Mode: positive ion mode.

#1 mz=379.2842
strong (>30%): 195.1226 269.2252 [C20H29+] 287.2368 [C20H31O+ (C3H8O3 lost)] 379.2842 [precursor]
medium (5-30%): 105.0695 [C8H9+] 119.0850 [C9H11+] 121.1003 [C9H13+] 131.0868 133.0822 133.1007 [C10H13+] 143.0876 145.1005 [C11H13+] 147.1168 [C11H15+] 149.0934 157.1004 [C12H13+] 161.1341 185.1328 [C14H17+] 189.1650 196.1260 203.1812 245.2273 [C18H29+] 288.2410
Likely formula C23H38O4 ([M+H]+, ion C23H39O4+). Confidence 0.95. Elutes at 435 s.

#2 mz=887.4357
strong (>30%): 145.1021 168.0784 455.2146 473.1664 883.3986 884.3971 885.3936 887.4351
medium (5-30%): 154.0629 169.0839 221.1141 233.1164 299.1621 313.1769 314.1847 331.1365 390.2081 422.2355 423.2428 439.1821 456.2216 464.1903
Low-mass fragments fit 145.1021 C11H13+. Formula: undetermined. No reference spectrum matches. Elutes at 436 s.

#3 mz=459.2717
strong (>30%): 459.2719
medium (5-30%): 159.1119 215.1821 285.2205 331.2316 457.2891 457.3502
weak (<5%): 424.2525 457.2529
Ion formula C25H40NaO6+; adduct and structure open. This ion alone may not settle the call. Elutes at 436 s.

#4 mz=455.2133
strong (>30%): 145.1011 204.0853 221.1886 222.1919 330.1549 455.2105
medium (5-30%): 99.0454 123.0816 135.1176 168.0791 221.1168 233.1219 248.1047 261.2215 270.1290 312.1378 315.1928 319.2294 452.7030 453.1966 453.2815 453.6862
Low-mass fragments fit 145.1011 C11H13+, 135.1176 C10H15+. Formula: undetermined. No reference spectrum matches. Elutes at 438 s.

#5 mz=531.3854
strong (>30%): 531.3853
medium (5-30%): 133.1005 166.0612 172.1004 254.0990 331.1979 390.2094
Tentative composition C27H56NaO8+. This ion alone may not settle the call. Elutes at 439 s.

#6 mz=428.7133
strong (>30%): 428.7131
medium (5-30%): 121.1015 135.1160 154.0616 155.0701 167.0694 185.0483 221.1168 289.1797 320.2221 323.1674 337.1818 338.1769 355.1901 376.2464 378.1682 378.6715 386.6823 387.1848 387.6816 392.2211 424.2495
Low-mass fragments fit 135.1160 C10H15+, 121.1015 C9H13+. Formula: undetermined. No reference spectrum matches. Elutes at 439 s.

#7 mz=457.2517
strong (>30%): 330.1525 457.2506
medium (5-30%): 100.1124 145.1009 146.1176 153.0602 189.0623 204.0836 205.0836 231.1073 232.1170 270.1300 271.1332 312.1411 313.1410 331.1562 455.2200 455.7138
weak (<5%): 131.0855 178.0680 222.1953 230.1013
Low-mass fragments fit 145.1009 C11H13+, 131.0855 C10H11+, 100.1124 C6H14N+. Formula: undetermined. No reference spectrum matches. Elutes at 439 s.

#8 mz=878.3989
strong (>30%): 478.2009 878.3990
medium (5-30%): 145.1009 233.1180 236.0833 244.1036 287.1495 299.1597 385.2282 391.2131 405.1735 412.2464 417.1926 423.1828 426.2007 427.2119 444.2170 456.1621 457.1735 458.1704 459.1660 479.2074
Low-mass fragments fit 145.1009 C11H13+. Formula: undetermined. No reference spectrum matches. Elutes at 440 s.

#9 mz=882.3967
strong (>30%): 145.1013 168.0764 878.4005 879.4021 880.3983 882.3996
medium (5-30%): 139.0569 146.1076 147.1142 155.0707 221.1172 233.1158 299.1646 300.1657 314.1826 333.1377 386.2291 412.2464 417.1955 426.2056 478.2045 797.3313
Low-mass fragments fit 155.0707 C8H11O3+, 145.1013 C11H13+. Formula: undetermined. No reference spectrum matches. Elutes at 441 s.

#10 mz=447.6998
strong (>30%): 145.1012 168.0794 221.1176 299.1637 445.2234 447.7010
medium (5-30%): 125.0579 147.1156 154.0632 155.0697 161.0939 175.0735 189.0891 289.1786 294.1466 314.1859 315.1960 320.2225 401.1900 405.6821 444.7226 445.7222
Low-mass fragments fit 145.1012 C11H13+. Formula: undetermined. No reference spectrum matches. Elutes at 442 s.

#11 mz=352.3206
strong (>30%): 142.1594 [C9H20N+] 151.0963 210.1844 [C13H24NO+] 212.2022 [C13H26NO+] 224.1992 [C14H26NO+] 335.2932 [C22H39O2+ (NH3 lost)] 352.3190 [precursor]
medium (5-30%): 95.0840 109.1011 [C8H13+] 119.0849 [C9H11+] 128.1438 [C8H18N+] 152.1013 175.1496 189.1627 [C14H21+] 191.1404 193.1587 [C13H21O+] 226.1821 226.2104 317.2769 333.3040 [C22H39NO+•] 334.2997 336.2989
Likely formula C22H41NO2 ([M+H]+, ion C22H42NO2+). Confidence 0.72. Elutes at 445 s.

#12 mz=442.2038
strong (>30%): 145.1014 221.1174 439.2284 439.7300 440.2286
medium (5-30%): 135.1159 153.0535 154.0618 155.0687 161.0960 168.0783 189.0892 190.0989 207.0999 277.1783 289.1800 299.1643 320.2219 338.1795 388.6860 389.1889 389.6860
Low-mass fragments fit 145.1014 C11H13+. Formula: undetermined. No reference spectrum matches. Elutes at 445 s.

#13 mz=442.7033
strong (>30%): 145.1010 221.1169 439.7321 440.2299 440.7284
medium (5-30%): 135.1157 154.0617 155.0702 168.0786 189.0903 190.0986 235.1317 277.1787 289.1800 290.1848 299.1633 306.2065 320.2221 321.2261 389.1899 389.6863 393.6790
Low-mass fragments fit 145.1010 C11H13+. Formula: undetermined. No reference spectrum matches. Elutes at 447 s.

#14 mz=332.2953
strong (>30%): 332.2950 [precursor]
medium (5-30%): 107.0852 [C8H11+] 109.1010 [C8H13+] 121.1018 [C9H13+] 123.1174 [C9H15+] 135.1162 [C10H15+] 140.1067 [C8H14NO+] 149.1321 [C11H17+] 163.1485 [C12H19+] 177.1646 [C13H21+] 184.1698 [C11H22NO+] 191.1784 [C14H23+] 192.1811
weak (<5%): 95.0854 [C7H11+] 119.0844 [C9H11+] 147.1181 161.1309 164.1503 208.1695 [C13H22NO+] 217.1963 [C16H25+] 236.1998 [C15H26NO+ (C7H12 lost)] 273.2577 [C20H33+ (C2H5NO lost)]
Likely formula C22H37NO ([M+H]+, ion C22H38NO+). Confidence 0.73. Elutes at 450 s.
Chance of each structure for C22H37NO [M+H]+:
  0.21 CC(=O)NCC=C(C)CCC=C(C)CCC=C(C)CCC=C(C)C
  0.79 none of these

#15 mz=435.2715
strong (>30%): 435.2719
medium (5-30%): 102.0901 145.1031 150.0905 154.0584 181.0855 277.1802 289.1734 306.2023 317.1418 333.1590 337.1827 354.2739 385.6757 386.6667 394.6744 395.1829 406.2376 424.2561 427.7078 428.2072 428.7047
Tentative composition C23H40NaO6+. This ion alone may not settle the call. Elutes at 451 s.

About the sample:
Source: Cyanobacteria
Acquired on: maXis
Dataset: Cyanobacteria Plate 32 33 34
